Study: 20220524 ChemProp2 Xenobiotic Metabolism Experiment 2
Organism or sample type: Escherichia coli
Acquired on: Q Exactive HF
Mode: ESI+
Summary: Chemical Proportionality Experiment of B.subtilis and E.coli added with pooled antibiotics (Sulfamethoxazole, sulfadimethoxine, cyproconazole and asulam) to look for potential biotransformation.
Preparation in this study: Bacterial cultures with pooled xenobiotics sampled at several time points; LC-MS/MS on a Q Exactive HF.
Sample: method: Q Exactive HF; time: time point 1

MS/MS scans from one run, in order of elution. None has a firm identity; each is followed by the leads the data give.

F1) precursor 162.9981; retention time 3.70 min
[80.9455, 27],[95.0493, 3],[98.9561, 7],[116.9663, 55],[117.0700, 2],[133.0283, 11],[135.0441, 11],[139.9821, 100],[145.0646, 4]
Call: Likely inorganic or metal-containing ion. This scan alone may not settle the call.

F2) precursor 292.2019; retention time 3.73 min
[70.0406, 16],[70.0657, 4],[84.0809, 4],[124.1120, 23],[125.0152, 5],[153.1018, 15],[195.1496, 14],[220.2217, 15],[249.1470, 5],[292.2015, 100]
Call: Low-mass fragments fit 124.1120 C8H14N+, 84.0809 C5H10N+.

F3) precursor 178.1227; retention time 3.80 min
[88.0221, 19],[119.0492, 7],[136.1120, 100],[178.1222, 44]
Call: Likely formula C11H15NO ([M+H]+, ion C11H16NO+).
Peaks:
  119.0492 C8H7O+ loss of C3H9N
  136.1120 C9H14N+ loss of C2H2O
  178.1222 C11H16NO+ (precursor)

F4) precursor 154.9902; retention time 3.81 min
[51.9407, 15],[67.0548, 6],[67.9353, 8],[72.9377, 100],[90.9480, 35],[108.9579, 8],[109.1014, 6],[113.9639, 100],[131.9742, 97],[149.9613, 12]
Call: Likely inorganic or metal-containing ion.

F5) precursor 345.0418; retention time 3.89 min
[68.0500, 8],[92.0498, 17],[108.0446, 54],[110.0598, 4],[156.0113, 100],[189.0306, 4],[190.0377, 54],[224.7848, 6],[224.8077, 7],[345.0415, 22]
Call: Likely formula C12H13ClN4O4S ([M+H]+, ion C12H14ClN4O4S+). Likely class: Benzene and substituted derivatives.
Chance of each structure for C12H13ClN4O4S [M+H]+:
  COc1nc(NS(=O)(=O)c2ccc(N)cc2)c(Cl)c(OC)n1 (0.22)
  something else (0.78)
Peaks:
  68.0500 C4H6N+
  92.0498 C6H6N+
  108.0446 C6H6NO+
  156.0113 C6H6NO2S+ loss of C6H8ClN3O2
  190.0377 C6H9ClN3O2+ loss of C6H5NO2S
  345.0415 C12H14ClN4O4S+ (precursor)

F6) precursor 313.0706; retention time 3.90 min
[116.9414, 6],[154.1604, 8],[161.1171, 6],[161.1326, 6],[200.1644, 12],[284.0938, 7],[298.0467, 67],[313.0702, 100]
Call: Likely formula C17H12O6 ([M+H]+, ion C17H13O6+). This scan alone may not settle the call.
Chance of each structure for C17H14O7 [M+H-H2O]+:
  malvidin, COc1cc(-c2[o+]c3cc(O)cc(O)c3cc2O)cc(OC)c1[O-] (0.16)
  something else (0.84)
Peaks:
  298.0467 C16H10O6+•
  313.0702 C17H13O6+ (precursor)

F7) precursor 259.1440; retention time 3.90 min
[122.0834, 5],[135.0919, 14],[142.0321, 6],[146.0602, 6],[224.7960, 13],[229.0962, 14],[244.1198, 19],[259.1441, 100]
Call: Ion formula C15H19N2O2+; adduct and structure open.

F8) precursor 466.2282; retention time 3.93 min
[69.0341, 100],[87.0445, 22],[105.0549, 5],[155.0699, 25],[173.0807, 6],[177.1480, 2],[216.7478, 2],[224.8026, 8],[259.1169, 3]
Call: Tentatively CC(O)CC(=O)OC(C)CC(=O)OC(C)CC(=O)OC(C)CC(=O)OC(C)CC(=O)O (C20H32O11, [M+NH4]+). Likely class: Carboxylic acids and derivatives.
Chance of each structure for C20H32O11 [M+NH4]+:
  CC(O)CC(=O)OC(C)CC(=O)OC(C)CC(=O)OC(C)CC(=O)OC(C)CC(=O)O (0.67)
  something else (0.33)
Peaks:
  69.0341 C4H5O+
  87.0445 C4H7O2+
  105.0549 C4H9O3+
  155.0699 C8H11O3+
  173.0807 C8H13O4+
